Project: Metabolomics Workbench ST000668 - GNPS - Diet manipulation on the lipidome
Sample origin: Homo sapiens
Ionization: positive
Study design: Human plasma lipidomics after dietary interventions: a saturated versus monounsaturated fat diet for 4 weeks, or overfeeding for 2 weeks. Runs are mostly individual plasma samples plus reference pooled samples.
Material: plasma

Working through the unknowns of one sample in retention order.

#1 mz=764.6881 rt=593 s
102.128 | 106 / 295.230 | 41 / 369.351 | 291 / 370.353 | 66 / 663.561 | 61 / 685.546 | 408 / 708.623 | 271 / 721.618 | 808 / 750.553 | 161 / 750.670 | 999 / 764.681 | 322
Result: Mass differences fit C4H8 to 708.623. Fragments with one fitting formula: 102.128 C6H16N+.

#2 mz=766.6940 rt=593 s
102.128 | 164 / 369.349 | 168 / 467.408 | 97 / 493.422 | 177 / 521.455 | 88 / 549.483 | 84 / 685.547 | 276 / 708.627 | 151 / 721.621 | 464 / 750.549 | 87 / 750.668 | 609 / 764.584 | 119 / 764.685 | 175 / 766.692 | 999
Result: Best ion formula, uncertain: C47H92NO6+. A better scan would help confirm this.
Annotated peaks: 369.349 C27H45+; 467.408 C29H55O4+; 493.422 C31H57O4+; 521.455 C33H61O4+; 549.483 C35H65O4+

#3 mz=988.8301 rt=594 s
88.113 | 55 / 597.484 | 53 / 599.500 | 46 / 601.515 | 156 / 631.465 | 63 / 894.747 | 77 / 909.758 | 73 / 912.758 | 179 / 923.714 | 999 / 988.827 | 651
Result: Best ion formula, uncertain: C64H110NO6+. Much of the strong signal is not assigned to this ion.

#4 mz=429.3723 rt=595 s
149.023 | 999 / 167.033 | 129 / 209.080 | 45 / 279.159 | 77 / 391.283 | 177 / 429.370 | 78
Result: Best ion formula, uncertain: C29H49O2+. A better scan would help confirm this. Much of the strong signal is not assigned to this ion.

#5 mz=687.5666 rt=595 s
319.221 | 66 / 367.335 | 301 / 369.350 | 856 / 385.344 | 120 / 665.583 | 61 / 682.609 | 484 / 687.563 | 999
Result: Likely the lipid CE 18:2;O (C45H76O3, [M+Na]+). This ion alone may not settle the call.

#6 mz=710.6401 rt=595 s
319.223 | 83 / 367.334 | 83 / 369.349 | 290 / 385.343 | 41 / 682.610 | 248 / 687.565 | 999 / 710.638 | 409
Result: Best ion formula, uncertain: C47H84NO3+. A better scan would help confirm this. Much of the strong signal is not assigned to this ion.

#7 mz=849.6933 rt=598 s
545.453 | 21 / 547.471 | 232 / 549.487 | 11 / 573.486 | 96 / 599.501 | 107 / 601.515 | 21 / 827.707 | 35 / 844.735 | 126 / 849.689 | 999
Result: Best ion formula, uncertain: C53H94NaO6+.

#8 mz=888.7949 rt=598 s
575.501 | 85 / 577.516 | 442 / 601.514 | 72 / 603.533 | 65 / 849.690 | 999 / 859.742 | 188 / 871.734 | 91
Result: Best ion formula, uncertain: C56H106NO6+. A better scan would help confirm this.

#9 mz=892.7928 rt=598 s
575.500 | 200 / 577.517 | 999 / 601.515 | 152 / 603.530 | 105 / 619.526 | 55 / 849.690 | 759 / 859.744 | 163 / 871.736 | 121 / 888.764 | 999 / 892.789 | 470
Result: Best ion formula, uncertain: C55H106NO7+.

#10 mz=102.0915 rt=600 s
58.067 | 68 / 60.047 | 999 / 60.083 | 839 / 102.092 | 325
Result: Best ion formula, uncertain: C5H12NO+.

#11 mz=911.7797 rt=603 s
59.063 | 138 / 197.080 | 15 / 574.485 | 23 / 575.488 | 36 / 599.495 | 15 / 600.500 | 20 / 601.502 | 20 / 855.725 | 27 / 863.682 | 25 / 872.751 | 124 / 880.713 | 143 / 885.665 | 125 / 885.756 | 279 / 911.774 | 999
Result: Composition C57H103N2O6+; not identified further. This ion alone may not settle the call.

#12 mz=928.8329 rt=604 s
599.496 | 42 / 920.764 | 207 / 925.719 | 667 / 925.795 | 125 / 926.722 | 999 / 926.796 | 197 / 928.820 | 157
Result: Best ion formula, uncertain: C59H110NO6+. Much of the strong signal is not assigned to this ion.

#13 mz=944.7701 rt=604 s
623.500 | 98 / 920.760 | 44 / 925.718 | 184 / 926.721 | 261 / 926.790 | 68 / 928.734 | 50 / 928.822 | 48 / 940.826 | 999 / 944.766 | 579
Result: Best ion formula, uncertain: C61H102NO6+. Much of the strong signal is not assigned to this ion.

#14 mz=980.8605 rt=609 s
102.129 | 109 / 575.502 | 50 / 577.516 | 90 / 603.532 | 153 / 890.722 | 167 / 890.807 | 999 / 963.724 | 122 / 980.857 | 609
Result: Best ion formula, uncertain: C63H114NO6+.
Annotated peaks: 575.502 C37H67O4+; 577.516 C37H69O4+; 603.532 C39H71O4+; 890.807 C63H104NO+ (loss of H10O5); 980.857 C63H114NO6+ (precursor)

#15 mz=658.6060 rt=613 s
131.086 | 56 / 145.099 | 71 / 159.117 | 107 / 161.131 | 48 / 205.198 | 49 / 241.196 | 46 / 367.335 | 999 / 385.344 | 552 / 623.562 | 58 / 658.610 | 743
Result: Fragments with one fitting formula: 159.117 C12H15+, 131.086 C10H11+.

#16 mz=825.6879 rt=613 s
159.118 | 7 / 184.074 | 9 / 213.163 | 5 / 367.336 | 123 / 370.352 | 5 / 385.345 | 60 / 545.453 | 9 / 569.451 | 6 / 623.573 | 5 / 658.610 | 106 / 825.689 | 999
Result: Best ion formula, uncertain: C51H94NaO6+. Class: Glycerolipids. A better scan would help confirm this.
Annotated peaks: 213.163 C16H21+; 367.336 C27H43+; 569.451 C35H62NaO4+; 825.689 C51H94NaO6+ (precursor)

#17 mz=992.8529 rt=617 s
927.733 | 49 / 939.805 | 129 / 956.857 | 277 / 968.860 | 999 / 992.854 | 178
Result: Best ion formula, uncertain: C64H114NO6+. A better scan would help confirm this.

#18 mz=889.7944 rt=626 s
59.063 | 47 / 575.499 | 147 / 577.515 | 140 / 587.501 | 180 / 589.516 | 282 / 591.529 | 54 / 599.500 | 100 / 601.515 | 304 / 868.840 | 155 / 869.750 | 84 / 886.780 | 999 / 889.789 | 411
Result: Composition C55H105N2O6+; not identified further. This ion alone may not settle the call.

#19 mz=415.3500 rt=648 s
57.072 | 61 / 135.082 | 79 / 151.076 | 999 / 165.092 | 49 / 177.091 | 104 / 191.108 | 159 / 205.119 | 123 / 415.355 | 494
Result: Candidate ion formulas, none certain: C23H47N2O4+ 0.53. Top candidate: [M+H]+ of C23H46N2O4. If C23H47N2O4+: fragment formulas: 205.119 C8H17N2O4+, 177.091 C11H13O2+, 165.092 C10H13O2+, 151.076 C9H11O2+.

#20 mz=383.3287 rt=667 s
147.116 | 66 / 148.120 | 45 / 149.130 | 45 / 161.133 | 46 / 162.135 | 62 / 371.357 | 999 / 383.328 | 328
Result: Best ion formula, uncertain: C27H43O+. A better scan would help confirm this. Much of the strong signal is not assigned to this ion.

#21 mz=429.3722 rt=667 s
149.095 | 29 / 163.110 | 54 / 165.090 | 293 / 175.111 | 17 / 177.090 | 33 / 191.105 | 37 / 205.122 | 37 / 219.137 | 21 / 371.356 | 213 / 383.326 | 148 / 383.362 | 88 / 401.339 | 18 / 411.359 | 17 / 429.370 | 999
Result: Best ion formula, uncertain: C29H49O2+.

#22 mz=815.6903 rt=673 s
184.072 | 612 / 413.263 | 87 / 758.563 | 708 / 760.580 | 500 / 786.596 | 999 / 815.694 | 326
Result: Best ion formula, uncertain: C47H96N2O6P+. Much of the strong signal is not assigned to this ion.

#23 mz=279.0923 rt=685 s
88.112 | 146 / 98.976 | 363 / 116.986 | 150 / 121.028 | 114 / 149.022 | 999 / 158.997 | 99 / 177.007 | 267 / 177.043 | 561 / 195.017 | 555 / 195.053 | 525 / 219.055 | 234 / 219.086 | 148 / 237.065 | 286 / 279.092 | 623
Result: Likely calcium adduct ion: CaC10H23O4S+.

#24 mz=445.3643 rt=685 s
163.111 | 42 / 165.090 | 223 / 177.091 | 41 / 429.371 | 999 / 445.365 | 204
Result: Composition C29H49O3+; not identified further. A better scan would help confirm this.

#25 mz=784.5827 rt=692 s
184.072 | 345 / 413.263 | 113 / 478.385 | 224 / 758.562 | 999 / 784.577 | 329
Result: Best ion formula, uncertain: C44H83NO8P+.

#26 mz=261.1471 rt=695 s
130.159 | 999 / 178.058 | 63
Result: Best ion formula, uncertain: C16H21O3+. This ion alone may not settle the call. Much of the strong signal is not assigned to this ion.

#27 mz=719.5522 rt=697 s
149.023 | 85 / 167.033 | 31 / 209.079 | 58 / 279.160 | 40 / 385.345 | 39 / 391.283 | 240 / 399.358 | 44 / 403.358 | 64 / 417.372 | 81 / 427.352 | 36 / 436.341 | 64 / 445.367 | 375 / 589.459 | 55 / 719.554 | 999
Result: Candidate ion formulas, none certain: C40H76N2NaO7+ 0.09.

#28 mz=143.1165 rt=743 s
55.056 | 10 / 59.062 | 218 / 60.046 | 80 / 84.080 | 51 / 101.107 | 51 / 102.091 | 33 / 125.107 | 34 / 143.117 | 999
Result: C7H15N2O+; most likely C7H14N2O as [M+H]+. No structure assigned.

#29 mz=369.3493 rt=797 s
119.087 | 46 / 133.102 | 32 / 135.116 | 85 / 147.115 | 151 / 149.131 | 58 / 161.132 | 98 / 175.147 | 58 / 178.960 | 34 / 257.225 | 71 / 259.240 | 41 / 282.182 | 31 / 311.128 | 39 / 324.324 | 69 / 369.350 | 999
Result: Best ion formula, uncertain: C27H45+. Class: Steroids and steroid derivatives.
Annotated peaks: 133.102 C10H13+; 135.116 C10H15+; 149.131 C11H17+; 161.132 C12H17+; 175.147 C13H19+ (loss of C14H26); 257.225 C19H29+ (loss of C8H16); 369.350 C27H45+ (precursor)
